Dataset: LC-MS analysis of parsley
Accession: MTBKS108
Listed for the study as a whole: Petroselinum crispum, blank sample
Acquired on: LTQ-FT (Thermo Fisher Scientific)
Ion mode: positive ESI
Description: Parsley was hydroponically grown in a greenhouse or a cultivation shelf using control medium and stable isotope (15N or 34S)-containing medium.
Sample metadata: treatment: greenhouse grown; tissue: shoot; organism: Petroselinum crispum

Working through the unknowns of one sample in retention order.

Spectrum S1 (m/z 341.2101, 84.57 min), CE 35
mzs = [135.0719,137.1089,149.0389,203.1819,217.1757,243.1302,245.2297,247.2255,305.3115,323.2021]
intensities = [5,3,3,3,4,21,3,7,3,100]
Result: Best ion formula, uncertain: C22H29O3+. The spectrum may be mixed.
Peaks: 323.2021 C22H27O2+ (loss of H2O)

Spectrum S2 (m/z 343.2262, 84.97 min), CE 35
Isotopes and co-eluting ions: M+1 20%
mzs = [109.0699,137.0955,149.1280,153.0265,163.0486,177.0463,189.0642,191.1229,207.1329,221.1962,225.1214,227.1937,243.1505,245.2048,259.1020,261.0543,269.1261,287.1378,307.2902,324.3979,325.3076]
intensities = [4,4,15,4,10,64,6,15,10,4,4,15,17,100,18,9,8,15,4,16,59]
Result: Best ion formula, uncertain: C22H31O3+. A better scan would help confirm this. Some main peaks are unassigned, so the spectrum may be mixed.

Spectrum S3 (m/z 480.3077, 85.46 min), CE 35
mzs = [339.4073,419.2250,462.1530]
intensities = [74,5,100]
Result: Best ion formula, uncertain: C23H47NO7P+. A better scan would help confirm this. Some main peaks are unassigned, so the spectrum may be mixed. The spectrum may be mixed.

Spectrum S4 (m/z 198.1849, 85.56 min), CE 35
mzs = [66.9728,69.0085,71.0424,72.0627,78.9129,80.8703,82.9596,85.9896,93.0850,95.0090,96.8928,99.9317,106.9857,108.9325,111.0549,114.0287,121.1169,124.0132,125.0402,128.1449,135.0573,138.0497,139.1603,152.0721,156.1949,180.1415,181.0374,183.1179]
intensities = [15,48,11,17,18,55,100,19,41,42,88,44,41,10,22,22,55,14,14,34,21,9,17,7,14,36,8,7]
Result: Best ion formula, uncertain: C12H24NO+. Some main peaks are unassigned, so the spectrum may be mixed.

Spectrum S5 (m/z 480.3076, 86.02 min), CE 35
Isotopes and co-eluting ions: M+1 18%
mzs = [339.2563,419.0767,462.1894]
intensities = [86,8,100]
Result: Best ion formula, uncertain: C23H47NO7P+. A better scan would help confirm this. Some main peaks are unassigned, so the spectrum may be mixed.

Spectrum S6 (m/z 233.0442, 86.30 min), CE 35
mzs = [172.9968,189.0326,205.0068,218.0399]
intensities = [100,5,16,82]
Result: Reads as inorganic or metal-containing ion. A better scan would help confirm this.

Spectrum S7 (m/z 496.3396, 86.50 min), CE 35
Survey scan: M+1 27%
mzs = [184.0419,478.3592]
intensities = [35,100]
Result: Best ion formula, uncertain: C24H51NO7P+. A better scan would help confirm this. Some main peaks are unassigned, so the spectrum may be mixed.

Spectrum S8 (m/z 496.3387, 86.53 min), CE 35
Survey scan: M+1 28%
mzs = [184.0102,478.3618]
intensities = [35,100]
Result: Best ion formula, uncertain: C24H51NO7P+. A better scan would help confirm this. Some main peaks are unassigned, so the spectrum may be mixed.

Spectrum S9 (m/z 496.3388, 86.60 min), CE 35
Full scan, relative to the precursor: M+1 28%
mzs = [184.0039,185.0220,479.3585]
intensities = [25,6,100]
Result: Best ion formula, uncertain: C24H51NO7P+. A better scan would help confirm this. Some main peaks are unassigned, so the spectrum may be mixed.

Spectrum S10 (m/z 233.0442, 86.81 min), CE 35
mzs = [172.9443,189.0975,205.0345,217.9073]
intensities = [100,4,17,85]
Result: Reads as inorganic or metal-containing ion.

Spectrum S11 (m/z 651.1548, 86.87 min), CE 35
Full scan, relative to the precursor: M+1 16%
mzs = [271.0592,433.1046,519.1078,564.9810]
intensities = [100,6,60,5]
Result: Best ion formula, uncertain: C29H31O17+. The call may need more than this one scan.
Peaks: 271.0592 C15H11O5+

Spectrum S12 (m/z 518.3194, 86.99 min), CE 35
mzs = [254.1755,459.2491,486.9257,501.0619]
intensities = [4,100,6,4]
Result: Candidate ion formulas, none certain: C24H50NNaO7P+ 0.37. The spectrum may be mixed.

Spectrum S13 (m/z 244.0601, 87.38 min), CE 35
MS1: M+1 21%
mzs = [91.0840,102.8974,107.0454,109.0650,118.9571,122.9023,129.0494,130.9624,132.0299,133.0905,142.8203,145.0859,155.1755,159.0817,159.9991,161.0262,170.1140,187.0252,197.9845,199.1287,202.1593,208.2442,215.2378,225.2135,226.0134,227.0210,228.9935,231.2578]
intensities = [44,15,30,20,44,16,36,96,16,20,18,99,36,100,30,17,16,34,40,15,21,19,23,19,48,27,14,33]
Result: Not annotated.

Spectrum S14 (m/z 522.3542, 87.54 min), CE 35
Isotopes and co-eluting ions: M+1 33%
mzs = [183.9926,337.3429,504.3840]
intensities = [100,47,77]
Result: Best ion formula, uncertain: C26H53NO7P+.

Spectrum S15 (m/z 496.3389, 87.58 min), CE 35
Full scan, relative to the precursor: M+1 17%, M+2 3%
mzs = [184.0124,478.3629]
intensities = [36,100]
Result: Best ion formula, uncertain: C24H51NO7P+. A better scan would help confirm this. Some main peaks are unassigned, so the spectrum may be mixed.

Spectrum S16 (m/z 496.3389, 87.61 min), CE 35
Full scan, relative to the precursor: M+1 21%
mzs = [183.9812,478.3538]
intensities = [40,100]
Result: Best ion formula, uncertain: C24H51NO7P+. A better scan would help confirm this. Some main peaks are unassigned, so the spectrum may be mixed.

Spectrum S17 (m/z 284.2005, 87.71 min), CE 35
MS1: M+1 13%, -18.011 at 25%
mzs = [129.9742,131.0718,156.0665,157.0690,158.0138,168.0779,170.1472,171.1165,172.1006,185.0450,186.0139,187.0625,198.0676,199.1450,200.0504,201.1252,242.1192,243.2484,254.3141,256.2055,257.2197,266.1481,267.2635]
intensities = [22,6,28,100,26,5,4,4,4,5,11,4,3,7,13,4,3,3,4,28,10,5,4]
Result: Best ion formula, uncertain: C19H26NO+. The call may need more than this one scan. Some main peaks are unassigned, so the spectrum may be mixed.

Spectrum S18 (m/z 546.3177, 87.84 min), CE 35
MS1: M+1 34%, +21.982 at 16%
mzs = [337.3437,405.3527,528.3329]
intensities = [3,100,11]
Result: Tentatively the lipid PE 22:3 (C27H48NO8P, [M+H]+). A better scan would help confirm this.

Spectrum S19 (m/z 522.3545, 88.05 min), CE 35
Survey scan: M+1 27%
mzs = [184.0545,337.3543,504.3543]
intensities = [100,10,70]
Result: Best ion formula, uncertain: C26H53NO7P+. A better scan would help confirm this. Some main peaks are unassigned, so the spectrum may be mixed.
